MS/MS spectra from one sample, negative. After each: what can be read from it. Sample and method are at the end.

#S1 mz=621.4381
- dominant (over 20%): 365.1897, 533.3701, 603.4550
Composition C36H61O8-; not identified further. This scan alone may not settle the call. Much of the strong signal is not assigned to this ion. RT = 10.9 min

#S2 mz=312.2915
- dominant (over 20%): 253.0906, 264.2702 [C18H34N- loss of CH4O2], 266.2875, 312.2911 [C19H38NO2- precursor]
Best ion formula, uncertain: C19H38NO2-. Estimated probability 0.81. RT = 10.9 min

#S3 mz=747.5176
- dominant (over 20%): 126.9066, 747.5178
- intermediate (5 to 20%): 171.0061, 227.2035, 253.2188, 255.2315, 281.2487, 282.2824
Composition C40H76O10P-; not identified further. This scan alone may not settle the call. RT = 10.8 min

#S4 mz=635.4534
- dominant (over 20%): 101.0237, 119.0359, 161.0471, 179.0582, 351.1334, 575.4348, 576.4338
Composition C37H63O8-; not identified further. This scan alone may not settle the call. RT = 10.9 min

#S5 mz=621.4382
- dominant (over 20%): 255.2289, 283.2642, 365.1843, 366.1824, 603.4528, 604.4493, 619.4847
Best ion formula, uncertain: C36H61O8-. This scan alone may not settle the call. Much of the strong signal is not assigned to this ion. RT = 10.8 min

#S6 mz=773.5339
- dominant (over 20%): 253.2183 [C16H29O2-], 254.2198, 773.5345
- intermediate (5 to 20%): 255.2229, 281.2482 [C18H33O2-], 301.2190, 489.3024, 490.3087, 726.5297, 771.5321
C42H78O10P-; most likely C42H79O10P as [M-H]-. No structure assigned. Estimated probability 0.77. RT = 10.9 min

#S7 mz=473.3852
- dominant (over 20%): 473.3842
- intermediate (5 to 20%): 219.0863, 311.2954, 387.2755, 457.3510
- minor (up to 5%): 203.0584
Composition C27H53O6-; not identified further. This scan alone may not settle the call. RT = 10.8 min

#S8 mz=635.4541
- dominant (over 20%): 119.0346 [C4H7O4-], 179.0576, 575.4391
Composition C37H63O8-; not identified further. This scan alone may not settle the call. Estimated probability 0.97. RT = 10.9 min

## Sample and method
Organism: Asparagopsis taxiformis
Instrument: Bruker timsTOF
This injection: time: Fall; material: gametophyte thalli; sampling year: 2022; month: 10; site: Bat galim
Project: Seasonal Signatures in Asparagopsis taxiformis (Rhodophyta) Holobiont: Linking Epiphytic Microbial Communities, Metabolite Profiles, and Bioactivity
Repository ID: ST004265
